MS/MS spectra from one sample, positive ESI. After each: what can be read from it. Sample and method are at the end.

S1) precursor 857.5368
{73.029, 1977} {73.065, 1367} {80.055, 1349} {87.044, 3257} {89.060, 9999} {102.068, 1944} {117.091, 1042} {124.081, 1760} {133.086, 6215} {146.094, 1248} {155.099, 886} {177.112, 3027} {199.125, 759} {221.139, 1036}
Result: Fragments with one fitting formula: 133.086 C6H13O3+, 117.091 C6H13O2+, 89.060 C4H9O2+, 87.044 C4H7O2+, 73.065 C4H9O+, 73.029 C3H5O2+. Formula: undetermined. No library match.

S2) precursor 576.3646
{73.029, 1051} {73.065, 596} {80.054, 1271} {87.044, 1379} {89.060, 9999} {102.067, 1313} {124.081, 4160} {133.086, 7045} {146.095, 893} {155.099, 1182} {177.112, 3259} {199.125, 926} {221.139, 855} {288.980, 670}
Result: Fragments with one fitting formula: 133.086 C6H13O3+, 89.060 C4H9O2+, 87.044 C4H7O2+, 73.065 C4H9O+, 73.029 C3H5O2+. Formula: undetermined. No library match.

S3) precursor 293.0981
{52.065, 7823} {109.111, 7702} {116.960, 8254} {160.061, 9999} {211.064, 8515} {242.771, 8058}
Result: Tentatively EDTA, O=C(O)CN(CCN(CC(=O)O)CC(=O)O)CC(=O)O (C10H16N2O8, [M+H]+). Much of the strong signal is not assigned to this ion.

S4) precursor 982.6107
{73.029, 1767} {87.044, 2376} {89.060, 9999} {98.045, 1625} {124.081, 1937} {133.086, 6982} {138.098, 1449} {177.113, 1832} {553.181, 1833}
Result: Fragments with one fitting formula: 133.086 C6H13O3+, 89.060 C4H9O2+, 87.044 C4H7O2+, 73.029 C3H5O2+. Formula: undetermined. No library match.

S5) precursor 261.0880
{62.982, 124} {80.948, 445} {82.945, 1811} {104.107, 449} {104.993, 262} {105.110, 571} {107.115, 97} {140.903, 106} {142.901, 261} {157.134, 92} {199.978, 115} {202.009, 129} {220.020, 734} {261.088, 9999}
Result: Formula: undetermined. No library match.

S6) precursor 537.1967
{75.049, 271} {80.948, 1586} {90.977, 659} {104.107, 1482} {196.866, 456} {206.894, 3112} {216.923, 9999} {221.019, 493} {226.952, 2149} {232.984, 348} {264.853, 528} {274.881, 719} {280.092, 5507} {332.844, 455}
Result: The ion is C16H40N2NaO12P2+. This ion alone may not settle the call. Much of the strong signal is not assigned to this ion.

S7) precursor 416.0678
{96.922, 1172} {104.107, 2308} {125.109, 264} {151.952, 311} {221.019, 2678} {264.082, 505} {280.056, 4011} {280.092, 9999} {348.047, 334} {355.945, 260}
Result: Fragments with one fitting formula: 104.107 C5H14NO+. Candidate ion formulas, none certain: C15H19N3O7PS+ 0.12. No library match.

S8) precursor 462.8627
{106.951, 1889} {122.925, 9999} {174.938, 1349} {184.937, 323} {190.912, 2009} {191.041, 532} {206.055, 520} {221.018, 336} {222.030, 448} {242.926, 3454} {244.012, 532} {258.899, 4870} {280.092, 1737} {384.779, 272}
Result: Reads as inorganic or metal-containing ion.

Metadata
Organism or sample type: Homo sapiens
MS platform: Thermo Q Exactive Orbitrap
Strain: 22Rv1
Extract: butanol-methanol 1:1
Material: prostate cancer cells
Genotype: THEM6 knockout 2 (CRISPR)
This injection: chromatography: Reversed phase; Acquity CSH C18 (100 x 2.1mm, 1.7um); condition: 22rv1_T6_KO2
Project: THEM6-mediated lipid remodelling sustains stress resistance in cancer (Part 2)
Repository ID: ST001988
